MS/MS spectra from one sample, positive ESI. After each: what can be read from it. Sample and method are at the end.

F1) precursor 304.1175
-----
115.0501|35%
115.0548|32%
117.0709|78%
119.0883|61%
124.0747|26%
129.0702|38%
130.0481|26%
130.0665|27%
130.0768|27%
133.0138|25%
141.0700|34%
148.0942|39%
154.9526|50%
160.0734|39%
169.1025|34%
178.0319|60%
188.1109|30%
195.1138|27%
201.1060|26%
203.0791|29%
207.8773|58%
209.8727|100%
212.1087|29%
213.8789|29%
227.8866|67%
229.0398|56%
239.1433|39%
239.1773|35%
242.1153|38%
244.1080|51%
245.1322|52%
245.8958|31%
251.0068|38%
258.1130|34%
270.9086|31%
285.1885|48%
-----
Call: Losses from the precursor: CH2O2 to 258.1130. Low-mass fragments fit 141.0700 C11H9+, 130.0665 C9H8N+, 129.0702 C10H9+, 117.0709 C9H9+, 115.0548 C9H7+. No formula scored well. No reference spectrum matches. RT = 4.6 min Collision energy 15.

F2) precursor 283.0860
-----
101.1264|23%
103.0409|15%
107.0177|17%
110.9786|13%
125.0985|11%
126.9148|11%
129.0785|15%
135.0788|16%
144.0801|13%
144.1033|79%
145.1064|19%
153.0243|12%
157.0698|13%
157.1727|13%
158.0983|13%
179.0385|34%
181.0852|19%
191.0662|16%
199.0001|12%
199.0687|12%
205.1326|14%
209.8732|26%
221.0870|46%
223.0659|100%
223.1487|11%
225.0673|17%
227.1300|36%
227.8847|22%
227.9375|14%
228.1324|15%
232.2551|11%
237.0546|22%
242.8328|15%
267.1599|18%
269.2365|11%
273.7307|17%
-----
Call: Losses from the precursor: C2H4O2 to 223.0659. Low-mass fragments fit 144.1033 C7H14NO2+. Formula candidates: C11H15N4O3S+ 0.16. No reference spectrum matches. RT = 4.9 min Collision energy 15.

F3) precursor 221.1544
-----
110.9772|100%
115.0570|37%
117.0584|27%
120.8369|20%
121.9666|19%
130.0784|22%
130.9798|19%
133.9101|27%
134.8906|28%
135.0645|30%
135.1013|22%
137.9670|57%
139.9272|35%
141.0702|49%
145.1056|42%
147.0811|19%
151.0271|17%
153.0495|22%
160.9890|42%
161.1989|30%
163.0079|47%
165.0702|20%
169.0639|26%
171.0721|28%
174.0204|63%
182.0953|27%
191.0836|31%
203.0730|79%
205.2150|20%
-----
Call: Ion formula probably C14H21O2+. This scan alone may not settle the call. Much of the strong signal is not assigned to this ion. RT = 5.4 min Collision energy 15.

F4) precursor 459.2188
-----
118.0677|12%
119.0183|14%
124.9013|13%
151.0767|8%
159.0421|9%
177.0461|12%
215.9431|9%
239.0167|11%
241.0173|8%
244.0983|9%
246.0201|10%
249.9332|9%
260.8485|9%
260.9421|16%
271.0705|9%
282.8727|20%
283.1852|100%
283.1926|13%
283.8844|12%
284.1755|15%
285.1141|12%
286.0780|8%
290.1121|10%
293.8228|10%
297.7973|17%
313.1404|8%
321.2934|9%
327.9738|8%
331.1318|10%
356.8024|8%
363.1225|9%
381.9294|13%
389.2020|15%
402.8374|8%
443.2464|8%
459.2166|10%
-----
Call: The ion is C20H36NaO10+. This scan alone may not settle the call. RT = 5.4 min Collision energy 15.

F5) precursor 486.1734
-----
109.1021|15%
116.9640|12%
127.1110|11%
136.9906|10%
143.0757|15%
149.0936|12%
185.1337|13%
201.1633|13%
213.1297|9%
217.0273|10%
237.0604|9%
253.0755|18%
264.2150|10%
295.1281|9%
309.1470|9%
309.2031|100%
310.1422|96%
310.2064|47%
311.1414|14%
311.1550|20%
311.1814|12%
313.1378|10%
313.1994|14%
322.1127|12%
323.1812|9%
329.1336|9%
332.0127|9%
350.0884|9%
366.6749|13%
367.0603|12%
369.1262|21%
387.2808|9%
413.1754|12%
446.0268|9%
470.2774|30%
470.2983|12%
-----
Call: The ion is C23H29NNaO9+. Another ion of the same compound would help confirm this. RT = 6.3 min Collision energy 15.

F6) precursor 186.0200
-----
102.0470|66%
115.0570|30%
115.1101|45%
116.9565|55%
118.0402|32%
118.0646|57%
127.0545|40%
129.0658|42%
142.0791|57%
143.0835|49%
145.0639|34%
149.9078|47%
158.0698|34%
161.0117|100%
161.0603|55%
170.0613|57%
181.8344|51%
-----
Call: Ion formula probably C10H4NO3+. Possibly formed in the source. Much of the strong signal is not assigned to this ion. RT = 5.7 min Collision energy 15.

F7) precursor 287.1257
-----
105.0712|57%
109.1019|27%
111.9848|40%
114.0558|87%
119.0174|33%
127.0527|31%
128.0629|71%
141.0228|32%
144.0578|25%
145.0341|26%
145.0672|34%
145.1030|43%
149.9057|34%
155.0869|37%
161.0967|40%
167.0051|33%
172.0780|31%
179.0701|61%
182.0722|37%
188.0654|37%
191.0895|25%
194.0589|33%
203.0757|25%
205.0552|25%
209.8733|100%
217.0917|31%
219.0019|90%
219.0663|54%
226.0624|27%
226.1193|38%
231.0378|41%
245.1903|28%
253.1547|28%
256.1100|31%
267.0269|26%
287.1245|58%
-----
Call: Ion formula probably C15H20NaO4+. This scan alone may not settle the call. Much of the strong signal is not assigned to this ion. RT = 6.0 min Collision energy 15.

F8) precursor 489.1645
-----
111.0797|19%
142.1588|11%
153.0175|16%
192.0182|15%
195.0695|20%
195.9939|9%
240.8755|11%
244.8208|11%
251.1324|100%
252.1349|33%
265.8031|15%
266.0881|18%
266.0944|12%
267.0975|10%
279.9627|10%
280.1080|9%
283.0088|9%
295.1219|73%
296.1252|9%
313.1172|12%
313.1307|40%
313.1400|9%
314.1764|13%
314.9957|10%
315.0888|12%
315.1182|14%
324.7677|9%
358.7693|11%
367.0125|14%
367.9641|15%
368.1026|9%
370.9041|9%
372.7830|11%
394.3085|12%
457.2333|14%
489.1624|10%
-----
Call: Losses from the precursor: C6H8O6 to 313.1307. Low-mass fragments fit 142.1588 C9H20N+. No formula scored well. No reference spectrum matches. RT = 5.4 min Collision energy 15.

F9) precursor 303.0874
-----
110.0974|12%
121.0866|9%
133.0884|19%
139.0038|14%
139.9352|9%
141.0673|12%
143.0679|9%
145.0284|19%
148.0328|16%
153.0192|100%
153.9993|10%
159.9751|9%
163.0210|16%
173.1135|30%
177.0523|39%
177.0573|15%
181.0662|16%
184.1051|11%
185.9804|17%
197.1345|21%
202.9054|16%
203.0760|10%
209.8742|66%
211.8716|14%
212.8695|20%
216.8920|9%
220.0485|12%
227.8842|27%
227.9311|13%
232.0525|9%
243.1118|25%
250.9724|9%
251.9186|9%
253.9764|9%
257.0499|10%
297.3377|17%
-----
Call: Ion formula probably C16H15O6+. Much of the strong signal is not assigned to this ion. RT = 4.8 min Collision energy 15.

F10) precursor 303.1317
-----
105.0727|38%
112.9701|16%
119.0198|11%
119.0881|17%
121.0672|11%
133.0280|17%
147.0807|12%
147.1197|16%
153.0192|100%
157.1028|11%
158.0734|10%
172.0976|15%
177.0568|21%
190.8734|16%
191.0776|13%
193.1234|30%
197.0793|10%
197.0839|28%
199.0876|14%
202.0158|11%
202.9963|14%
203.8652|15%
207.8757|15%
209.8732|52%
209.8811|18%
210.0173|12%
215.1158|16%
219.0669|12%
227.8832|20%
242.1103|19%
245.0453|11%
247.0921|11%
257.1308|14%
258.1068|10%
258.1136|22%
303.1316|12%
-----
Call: Ion formula probably C14H20N2NaO4+. Another ion of the same compound would help confirm this. Much of the strong signal is not assigned to this ion. RT = 4.5 min Collision energy 15.

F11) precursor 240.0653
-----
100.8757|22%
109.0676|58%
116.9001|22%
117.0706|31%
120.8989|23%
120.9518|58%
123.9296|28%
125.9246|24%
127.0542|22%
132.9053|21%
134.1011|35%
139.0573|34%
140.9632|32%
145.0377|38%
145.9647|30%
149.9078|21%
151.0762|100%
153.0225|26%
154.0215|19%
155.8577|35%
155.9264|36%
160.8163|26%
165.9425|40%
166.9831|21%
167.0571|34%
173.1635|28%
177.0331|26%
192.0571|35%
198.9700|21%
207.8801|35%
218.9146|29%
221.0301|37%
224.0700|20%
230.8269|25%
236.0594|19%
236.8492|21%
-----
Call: Low-mass fragments fit 127.0542 C10H7+, 117.0706 C9H9+. No formula scored well. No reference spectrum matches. RT = 5.2 min Collision energy 15.

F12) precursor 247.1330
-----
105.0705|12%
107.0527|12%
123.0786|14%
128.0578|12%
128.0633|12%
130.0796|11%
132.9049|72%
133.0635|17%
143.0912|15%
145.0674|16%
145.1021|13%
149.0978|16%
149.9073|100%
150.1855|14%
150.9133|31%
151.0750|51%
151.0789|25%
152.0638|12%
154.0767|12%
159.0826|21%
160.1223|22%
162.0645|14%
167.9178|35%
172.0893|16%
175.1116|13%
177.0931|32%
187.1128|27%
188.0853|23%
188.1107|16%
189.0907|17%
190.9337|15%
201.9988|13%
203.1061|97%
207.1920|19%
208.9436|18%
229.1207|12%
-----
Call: Ion formula probably C15H19O3+. Much of the strong signal is not assigned to this ion. RT = 5.2 min Collision energy 15.

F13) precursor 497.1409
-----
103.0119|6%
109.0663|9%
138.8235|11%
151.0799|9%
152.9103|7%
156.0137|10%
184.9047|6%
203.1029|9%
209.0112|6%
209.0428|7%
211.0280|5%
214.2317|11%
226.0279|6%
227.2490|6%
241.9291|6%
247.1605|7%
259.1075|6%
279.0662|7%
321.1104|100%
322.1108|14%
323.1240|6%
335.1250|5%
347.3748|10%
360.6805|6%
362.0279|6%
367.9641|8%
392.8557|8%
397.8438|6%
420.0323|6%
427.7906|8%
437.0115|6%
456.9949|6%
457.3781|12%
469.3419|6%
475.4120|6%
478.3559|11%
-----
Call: Losses from the precursor: C6H8O6 to 321.1104. Low-mass fragments fit 109.0663 C7H9O+. No formula scored well. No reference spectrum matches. RT = 5.1 min Collision energy 15.

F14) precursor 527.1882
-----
351.1572|50% <C20H24NaO4+ (loss of C6H8O6)>
352.1570|5%
352.1640|5%
393.1667|2%
527.1885|100% <C26H32NaO10+ precursor>
-----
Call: Ion formula probably C26H32NaO10+. This scan alone may not settle the call. RT = 5.9 min Collision energy 15.

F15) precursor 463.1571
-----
157.1030|4%
199.0229|7%
274.0942|5%
287.0525|4% <C13H12NaO6+ (loss of C8H16O4)>
287.1249|94% <C15H20NaO4+ (loss of C6H8O6)>
288.1277|29%
360.9796|4%
362.0931|9%
364.8138|5%
402.0150|4%
463.1565|100% <C21H28NaO10+ precursor>
-----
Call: Ion formula probably C21H28NaO10+. RT = 5.1 min Collision energy 15.

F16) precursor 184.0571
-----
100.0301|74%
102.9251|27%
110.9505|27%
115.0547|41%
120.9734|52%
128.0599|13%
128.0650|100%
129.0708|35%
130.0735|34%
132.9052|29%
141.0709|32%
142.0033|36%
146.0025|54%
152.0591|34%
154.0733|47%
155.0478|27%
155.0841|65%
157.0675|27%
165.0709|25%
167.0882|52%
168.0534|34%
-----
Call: No formula scored well. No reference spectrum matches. RT = 4.4 min Collision energy 15.

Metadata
Acquired on: Waters SYNAPT G2-S
